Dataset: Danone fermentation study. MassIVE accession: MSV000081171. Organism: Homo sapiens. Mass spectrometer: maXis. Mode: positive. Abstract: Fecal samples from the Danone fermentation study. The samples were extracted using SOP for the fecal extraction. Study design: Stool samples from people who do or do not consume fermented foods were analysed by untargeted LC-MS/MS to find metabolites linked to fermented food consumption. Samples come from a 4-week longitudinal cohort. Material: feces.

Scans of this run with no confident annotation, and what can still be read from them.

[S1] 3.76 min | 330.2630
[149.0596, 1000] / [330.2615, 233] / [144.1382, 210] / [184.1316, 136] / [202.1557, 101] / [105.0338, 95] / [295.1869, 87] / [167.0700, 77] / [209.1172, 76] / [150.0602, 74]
Tentative composition C18H36NO4+.
Peak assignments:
  105.0338 = C7H5O+
  144.1382 = C8H18NO+
  149.0596 = C9H9O2+
  167.0700 = C9H11O3+
  330.2615 = C18H36NO4+ (precursor)

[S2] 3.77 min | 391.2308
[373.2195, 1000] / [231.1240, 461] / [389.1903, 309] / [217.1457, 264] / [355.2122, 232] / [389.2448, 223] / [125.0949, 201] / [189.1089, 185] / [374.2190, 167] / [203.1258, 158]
Tentative composition C20H33F2O5+. This scan alone may not settle the call.

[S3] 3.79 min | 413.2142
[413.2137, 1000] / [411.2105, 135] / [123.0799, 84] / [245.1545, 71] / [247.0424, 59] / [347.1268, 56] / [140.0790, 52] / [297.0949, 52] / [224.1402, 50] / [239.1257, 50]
Tentative composition C19H34NaO8+. Another ion of the same compound would help confirm this.

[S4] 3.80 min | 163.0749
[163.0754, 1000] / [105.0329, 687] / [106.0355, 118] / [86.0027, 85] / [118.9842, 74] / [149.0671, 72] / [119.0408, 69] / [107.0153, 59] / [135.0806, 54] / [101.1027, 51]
Ion C10H11O2+, likely [M+H]+ of C10H10O2; structure open.
Ranked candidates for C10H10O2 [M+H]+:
  1-(7-methoxycyclohepta-1,3,4,6-tetraen-1-yl)ethanone, COC1=CC=C=CC=C1C(C)=O (0.27)
  3-methyl-2,4-benzodioxepine, CC1OC=c2ccccc2=CO1 (0.13)
  Benzoylacetone, CC(=O)CC(=O)c1ccccc1 (0.11)
  Allyl benzoate, C=CCOC(=O)c1ccccc1 (0.11)
  something else (0.38)
Peak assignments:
  105.0329 = C7H5O+
  135.0806 = C9H11O+
  163.0754 = C10H11O2+ (precursor)

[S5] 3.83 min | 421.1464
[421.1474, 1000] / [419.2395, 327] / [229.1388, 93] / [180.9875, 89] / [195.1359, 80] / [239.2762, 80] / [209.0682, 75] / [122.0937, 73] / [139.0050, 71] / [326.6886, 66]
The ion is C19H26NaO9+. Another ion of the same compound would help confirm this.

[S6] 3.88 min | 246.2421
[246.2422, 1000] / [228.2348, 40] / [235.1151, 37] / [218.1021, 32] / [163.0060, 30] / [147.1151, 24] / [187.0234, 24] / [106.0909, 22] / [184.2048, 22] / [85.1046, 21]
Tentative composition C14H32NO2+.

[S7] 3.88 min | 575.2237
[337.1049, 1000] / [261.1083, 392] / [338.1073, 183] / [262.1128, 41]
Tentative composition C31H36NaO9+.
Peak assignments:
  261.1083 = C13H18NaO4+

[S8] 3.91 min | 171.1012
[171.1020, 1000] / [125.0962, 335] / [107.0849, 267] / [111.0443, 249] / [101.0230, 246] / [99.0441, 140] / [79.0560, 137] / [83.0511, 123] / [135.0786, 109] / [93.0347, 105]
The ion is C9H15O3+. This scan alone may not settle the call.
Ranked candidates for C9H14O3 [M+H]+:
  5-methyl-3-(2-oxobutyl)-dihydrofuran-2-one, CCC(=O)CC1CC(C)OC1=O (0.13)
  3-hydroxy-4-methyl-2-propan-2-yl-2,3-dihydropyran-6-one, CC1=CC(=O)OC(C(C)C)C1O (0.05)
  CC(=O)C1CC(C(=O)O)C1(C)C (0.03)
  something else (0.79)
Peak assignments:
  99.0441 = C5H7O2+
  101.0230 = C4H5O3+
  107.0849 = C8H11+
  111.0443 = C6H7O2+
  125.0962 = C8H13O+
  171.1020 = C9H15O3+ (precursor)

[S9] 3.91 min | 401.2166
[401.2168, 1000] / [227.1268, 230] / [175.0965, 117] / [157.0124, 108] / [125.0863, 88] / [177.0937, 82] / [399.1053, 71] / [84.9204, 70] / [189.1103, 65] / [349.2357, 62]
Tentative composition C20H33O8+.

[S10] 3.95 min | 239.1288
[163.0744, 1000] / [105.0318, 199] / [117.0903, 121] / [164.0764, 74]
Ion C13H19O4+, likely [M+H]+ of C13H18O4; structure open. This scan alone may not settle the call.
Peak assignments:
  117.0903 = C6H13O2+
  163.0744 = C10H11O2+

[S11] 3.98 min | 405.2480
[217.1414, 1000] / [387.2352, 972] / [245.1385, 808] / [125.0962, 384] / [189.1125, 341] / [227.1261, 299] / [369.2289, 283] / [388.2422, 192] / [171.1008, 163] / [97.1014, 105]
The ion is C20H37O8+. Likely class: Fatty Acyls.
Peak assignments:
  97.1014 = C7H13+
  125.0962 = C8H13O+
  171.1008 = C9H15O3+
  189.1125 = C9H17O4+
  227.1261 = C12H19O4+
  245.1385 = C12H21O5+
  387.2352 = C20H35O7+

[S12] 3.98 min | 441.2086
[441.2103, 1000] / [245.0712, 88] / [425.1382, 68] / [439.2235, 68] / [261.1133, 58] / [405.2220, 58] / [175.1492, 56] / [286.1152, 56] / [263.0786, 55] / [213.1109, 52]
Tentative composition C20H34NaO9+. Another ion of the same compound would help confirm this.

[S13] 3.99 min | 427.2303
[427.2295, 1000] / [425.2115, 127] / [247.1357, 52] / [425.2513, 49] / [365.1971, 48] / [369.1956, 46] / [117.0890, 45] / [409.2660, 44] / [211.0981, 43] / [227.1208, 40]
The ion is C20H36NaO8+. Another ion of the same compound would help confirm this.

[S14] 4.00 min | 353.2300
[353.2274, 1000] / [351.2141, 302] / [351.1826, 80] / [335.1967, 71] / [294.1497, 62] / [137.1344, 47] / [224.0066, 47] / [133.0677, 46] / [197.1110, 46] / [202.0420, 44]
Formula: undetermined. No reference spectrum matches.

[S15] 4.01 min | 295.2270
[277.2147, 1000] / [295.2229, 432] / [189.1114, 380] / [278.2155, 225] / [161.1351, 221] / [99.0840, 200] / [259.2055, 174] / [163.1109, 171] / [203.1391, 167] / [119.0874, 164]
The ion is C18H31O3+.
